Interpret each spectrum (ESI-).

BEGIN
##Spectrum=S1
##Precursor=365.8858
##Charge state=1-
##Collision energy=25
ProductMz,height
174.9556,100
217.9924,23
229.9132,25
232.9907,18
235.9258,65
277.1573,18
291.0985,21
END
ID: Reads as inorganic or metal-containing ion. This scan alone may not settle the call. Elutes at 401 s.

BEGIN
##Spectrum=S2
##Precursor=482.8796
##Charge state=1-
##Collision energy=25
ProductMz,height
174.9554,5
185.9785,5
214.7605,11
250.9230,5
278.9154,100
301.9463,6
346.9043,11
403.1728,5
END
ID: Reads as inorganic or metal-containing ion. Elutes at 401 s.

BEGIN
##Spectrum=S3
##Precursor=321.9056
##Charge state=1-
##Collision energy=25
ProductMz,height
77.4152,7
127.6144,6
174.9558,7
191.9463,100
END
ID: Reads as inorganic or metal-containing ion. This scan alone may not settle the call. Elutes at 402 s.

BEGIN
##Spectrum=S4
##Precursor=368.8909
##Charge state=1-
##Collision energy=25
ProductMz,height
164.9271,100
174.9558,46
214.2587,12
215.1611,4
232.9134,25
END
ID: Reads as inorganic or metal-containing ion. Elutes at 403 s.

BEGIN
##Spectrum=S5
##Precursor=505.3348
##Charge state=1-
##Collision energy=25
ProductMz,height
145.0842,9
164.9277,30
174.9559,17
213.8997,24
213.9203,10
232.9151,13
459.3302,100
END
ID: Ion formula C33H45O4-; adduct and structure open. This scan alone may not settle the call. Elutes at 403 s.

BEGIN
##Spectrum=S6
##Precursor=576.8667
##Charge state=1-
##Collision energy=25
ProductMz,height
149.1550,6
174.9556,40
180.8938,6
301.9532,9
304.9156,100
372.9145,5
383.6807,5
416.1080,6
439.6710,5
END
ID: Reads as inorganic or metal-containing ion. Elutes at 403 s.

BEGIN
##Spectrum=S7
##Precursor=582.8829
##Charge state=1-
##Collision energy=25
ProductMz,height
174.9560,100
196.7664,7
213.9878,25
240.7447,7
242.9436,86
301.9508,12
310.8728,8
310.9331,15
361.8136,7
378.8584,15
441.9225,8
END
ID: Reads as inorganic or metal-containing ion. Elutes at 403 s.

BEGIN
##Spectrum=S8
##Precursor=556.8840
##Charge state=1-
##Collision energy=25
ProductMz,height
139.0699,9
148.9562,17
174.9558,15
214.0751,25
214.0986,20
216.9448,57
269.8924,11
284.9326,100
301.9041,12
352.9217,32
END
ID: Reads as inorganic or metal-containing ion. Elutes at 404 s.

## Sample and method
Sample origin: Homo sapiens
Mass spectrometer: ABI Sciex 6600 TripleTOF
Preparation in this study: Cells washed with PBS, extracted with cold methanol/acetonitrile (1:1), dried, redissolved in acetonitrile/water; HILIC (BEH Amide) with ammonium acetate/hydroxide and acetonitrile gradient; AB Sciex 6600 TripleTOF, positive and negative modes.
Run details: strain: PLC/PRF/5 (PLC) hepatocellular carcinoma cell line; genotype: circLARP2 knockout; material: Cultured cells; chromatography: HILIC; ACQUITY UPLC BEH Amide (100 x 2.1mm,1.7um)
Project: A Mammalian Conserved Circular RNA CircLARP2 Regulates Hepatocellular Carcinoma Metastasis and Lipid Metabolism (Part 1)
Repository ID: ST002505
